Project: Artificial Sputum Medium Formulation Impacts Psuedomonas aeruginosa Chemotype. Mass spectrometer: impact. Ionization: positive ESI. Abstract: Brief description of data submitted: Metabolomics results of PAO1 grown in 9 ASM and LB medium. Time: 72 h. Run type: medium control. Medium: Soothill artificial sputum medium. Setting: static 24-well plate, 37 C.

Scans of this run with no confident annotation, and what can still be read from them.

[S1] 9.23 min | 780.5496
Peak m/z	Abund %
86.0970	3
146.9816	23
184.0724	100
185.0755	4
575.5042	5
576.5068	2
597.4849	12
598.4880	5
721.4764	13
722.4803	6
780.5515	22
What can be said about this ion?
Tentative composition C42H80NNaO8P+. Class: Glycerophospholipids.
Annotated peaks: 146.9816: C2H5NaO4P+; 575.5042: C37H67O4+; 721.4764: C39H71NaO8P+; 780.5515: C42H80NNaO8P+ precursor

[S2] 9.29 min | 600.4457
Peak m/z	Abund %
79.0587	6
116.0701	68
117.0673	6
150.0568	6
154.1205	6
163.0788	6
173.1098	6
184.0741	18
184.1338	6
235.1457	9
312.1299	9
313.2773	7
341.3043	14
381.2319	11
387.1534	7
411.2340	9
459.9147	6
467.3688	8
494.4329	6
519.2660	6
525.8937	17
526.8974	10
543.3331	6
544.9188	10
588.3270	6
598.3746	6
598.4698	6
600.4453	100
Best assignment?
Low-mass fragments fit 116.0701 C5H10NO2+.

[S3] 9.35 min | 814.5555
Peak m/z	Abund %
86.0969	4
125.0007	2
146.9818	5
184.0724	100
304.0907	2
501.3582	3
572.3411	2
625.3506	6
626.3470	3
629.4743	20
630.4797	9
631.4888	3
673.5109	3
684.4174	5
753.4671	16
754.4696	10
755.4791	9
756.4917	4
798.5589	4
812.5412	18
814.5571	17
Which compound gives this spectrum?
Tentatively the lipid PC 36:4;O2 (C44H80NO10P, [M+H]+).
Annotated peaks: 86.0969: C5H12N+; 814.5571: C44H81NO10P+ precursor

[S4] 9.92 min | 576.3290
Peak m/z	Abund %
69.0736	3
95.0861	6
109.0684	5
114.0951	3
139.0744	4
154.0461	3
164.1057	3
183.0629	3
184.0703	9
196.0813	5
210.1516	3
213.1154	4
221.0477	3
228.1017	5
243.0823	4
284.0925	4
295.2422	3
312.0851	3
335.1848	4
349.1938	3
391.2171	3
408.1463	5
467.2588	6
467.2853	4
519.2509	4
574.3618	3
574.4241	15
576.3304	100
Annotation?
Low-mass fragments fit 95.0861 C7H11+.

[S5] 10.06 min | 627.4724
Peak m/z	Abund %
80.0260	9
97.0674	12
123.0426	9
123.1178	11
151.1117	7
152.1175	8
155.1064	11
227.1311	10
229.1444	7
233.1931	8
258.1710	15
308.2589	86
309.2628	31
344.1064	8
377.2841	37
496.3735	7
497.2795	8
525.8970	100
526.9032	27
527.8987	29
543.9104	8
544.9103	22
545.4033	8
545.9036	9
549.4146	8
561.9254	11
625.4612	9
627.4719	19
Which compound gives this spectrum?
Low-mass fragments fit 152.1175 C8H14N3+.

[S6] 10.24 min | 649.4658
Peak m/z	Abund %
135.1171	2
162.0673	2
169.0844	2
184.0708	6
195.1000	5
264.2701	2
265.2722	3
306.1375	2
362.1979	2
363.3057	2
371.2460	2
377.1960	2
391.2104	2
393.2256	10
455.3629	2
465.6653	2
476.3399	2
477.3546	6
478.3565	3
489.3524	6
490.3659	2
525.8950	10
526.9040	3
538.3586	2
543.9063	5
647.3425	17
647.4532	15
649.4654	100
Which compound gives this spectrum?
Low-mass fragments fit 135.1171 C10H15+.

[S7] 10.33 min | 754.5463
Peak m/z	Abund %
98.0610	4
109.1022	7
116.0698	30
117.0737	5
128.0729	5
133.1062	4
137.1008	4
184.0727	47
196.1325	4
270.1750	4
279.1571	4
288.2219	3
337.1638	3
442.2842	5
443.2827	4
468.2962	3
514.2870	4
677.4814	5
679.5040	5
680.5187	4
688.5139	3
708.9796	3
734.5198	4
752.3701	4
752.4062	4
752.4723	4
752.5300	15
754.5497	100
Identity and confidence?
Low-mass fragments fit 116.0698 C5H10NO2+, 98.0610 C5H8NO+.

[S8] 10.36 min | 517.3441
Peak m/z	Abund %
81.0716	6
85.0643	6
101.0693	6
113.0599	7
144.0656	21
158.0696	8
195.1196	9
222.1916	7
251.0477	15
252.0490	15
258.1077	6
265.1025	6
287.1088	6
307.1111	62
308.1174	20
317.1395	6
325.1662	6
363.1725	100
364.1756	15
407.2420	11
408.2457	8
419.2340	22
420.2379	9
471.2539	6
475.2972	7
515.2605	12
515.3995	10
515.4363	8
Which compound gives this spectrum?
Likely formula C31H49O4P ([M+H]+, ion C31H50O4P+). Class: Organic phosphoric acids and derivatives. A better scan would help confirm this.
Chance of each structure for C31H49O4P [M+H]+: CC(C)OP(=O)(Oc1ccc(C(C)(C)C)cc1C(C)(C)C)Oc1ccc(C(C)(C)C)cc1C(C)(C)C (in silico), p=0.13; CCCOP(=O)(Oc1ccc(C(C)(C)C)cc1C(C)(C)C)Oc1ccc(C(C)(C)C)cc1C(C)(C)C (in silico), p=0.06; not listed, p=0.81
Annotated peaks: 85.0643: C5H9O+; 307.1111: C16H20O4P+; 363.1725: C20H28O4P+; 419.2340: C24H36O4P+; 475.2972: C28H44O4P+

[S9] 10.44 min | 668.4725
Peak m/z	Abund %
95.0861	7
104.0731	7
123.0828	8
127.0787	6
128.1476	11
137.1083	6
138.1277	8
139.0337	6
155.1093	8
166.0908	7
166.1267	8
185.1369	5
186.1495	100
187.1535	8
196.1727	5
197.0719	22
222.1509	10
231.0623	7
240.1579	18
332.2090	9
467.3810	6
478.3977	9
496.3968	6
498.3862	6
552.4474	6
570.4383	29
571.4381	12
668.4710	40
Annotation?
Low-mass fragments fit 138.1277 C9H16N+, 95.0861 C7H11+.

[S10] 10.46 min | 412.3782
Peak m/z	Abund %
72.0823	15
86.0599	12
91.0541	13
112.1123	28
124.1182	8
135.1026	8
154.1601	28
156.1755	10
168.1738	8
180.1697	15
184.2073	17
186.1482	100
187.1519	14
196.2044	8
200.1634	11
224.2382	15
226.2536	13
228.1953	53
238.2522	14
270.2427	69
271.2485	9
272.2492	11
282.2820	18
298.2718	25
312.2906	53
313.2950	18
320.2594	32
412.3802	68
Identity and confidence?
Tentative composition C25H50NO3+.
Annotated peaks: 86.0599: C4H8NO+; 91.0541: C7H7+; 112.1123: C7H14N+; 156.1755: C10H22N+; 168.1738: C11H22N+; 186.1482: C10H20NO2+; 196.2044: C13H26N+; 200.1634: C11H22NO2+; 224.2382: C15H30N+; 226.2536: C15H32N+; 228.1953: C13H26NO2+; 238.2522: C16H32N+; 270.2427: C16H32NO2+; 298.2718: C18H36NO2+; 312.2906: C19H38NO2+; 412.3802: C25H50NO3+ precursor

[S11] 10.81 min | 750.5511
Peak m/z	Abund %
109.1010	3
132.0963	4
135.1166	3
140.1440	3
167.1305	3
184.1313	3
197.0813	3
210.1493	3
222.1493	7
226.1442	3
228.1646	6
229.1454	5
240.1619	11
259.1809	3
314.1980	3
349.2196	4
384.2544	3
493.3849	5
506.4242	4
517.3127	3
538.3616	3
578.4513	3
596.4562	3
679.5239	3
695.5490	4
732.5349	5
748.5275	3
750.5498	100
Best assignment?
Low-mass fragments fit 140.1440 C9H18N+, 135.1166 C10H15+, 109.1010 C8H13+.

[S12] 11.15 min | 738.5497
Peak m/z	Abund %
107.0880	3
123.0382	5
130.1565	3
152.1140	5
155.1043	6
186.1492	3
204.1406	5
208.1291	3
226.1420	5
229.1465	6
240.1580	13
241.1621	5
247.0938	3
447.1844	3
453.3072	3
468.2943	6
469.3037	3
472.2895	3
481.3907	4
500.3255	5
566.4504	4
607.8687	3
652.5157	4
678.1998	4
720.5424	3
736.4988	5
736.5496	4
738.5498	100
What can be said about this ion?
Losses from the precursor: H2O to 720.5424.

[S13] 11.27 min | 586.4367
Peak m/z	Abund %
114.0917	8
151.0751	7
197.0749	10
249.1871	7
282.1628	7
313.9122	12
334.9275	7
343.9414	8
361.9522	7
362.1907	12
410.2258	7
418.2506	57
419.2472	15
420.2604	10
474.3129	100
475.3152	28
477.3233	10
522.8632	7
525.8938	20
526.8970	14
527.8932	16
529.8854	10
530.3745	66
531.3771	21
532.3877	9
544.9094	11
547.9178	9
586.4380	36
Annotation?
Tentative composition C38H56N3O2+.
Annotated peaks: 114.0917: C6H12NO+; 151.0751: C9H11O2+; 418.2506: C26H32N3O2+; 474.3129: C30H40N3O2+; 530.3745: C34H48N3O2+; 532.3877: C34H50N3O2+; 586.4380: C38H56N3O2+ precursor

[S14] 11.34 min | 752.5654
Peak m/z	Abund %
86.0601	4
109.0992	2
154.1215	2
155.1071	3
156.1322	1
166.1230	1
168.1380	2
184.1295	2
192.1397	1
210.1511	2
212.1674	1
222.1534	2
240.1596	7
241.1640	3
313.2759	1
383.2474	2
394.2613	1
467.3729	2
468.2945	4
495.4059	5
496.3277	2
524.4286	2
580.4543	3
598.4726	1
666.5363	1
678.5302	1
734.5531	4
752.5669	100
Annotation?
Losses from the precursor: H2O to 734.5531. Low-mass fragments fit 166.1230 C10H16NO+, 155.1071 C9H15O2+, 86.0601 C4H8NO+.

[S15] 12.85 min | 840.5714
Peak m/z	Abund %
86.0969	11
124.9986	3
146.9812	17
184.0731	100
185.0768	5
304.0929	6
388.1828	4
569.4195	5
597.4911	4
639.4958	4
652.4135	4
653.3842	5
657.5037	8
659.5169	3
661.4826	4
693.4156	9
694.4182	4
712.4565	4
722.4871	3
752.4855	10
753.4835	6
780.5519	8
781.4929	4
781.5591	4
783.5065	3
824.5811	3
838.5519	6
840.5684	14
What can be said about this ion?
Likely formula C46H82NO10P ([M+H]+, ion C46H83NO10P+). Class: Glycerophospholipids.
Annotated peaks: 86.0969: C5H12N+; 304.0929: C12H19NO6P+; 653.3842: C35H58O9P+; 712.4565: C38H67NO9P+; 752.4855: C41H71NO9P+; 780.5519: C44H79NO8P+; 840.5684: C46H83NO10P+ precursor

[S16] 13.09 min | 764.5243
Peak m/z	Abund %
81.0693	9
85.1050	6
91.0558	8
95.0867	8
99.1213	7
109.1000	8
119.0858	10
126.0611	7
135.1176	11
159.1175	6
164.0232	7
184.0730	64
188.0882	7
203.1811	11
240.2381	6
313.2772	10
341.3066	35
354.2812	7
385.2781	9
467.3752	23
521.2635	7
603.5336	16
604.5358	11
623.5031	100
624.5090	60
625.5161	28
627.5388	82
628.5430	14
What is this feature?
Tentative composition C43H75NO8P+. Class: Glycerophospholipids.
Annotated peaks: 81.0693: C6H9+; 109.1000: C8H13+; 119.0858: C9H11+; 135.1176: C10H15+; 159.1175: C12H15+; 521.2635: C28H42O7P+; 603.5336: C39H71O4+; 623.5031: C41H67O4+; 624.5090: C37H71NO4P+; 625.5161: C41H69O4+

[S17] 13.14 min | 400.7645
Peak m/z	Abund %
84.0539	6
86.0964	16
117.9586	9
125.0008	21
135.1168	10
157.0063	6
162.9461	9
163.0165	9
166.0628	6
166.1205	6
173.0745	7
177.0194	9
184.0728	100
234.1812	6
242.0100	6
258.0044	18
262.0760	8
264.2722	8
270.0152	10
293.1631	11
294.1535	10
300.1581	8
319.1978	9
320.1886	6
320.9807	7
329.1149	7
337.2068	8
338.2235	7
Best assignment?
Low-mass fragments fit 135.1168 C10H15+, 86.0964 C5H12N+.

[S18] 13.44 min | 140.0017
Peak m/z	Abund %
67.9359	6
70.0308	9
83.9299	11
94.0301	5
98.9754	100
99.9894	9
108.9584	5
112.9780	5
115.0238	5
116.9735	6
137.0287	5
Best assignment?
Tentative composition C2H6NO4S+. A better scan would help confirm this.
Annotated peaks: 98.9754: H3O4S+; 108.9584: CHO4S+
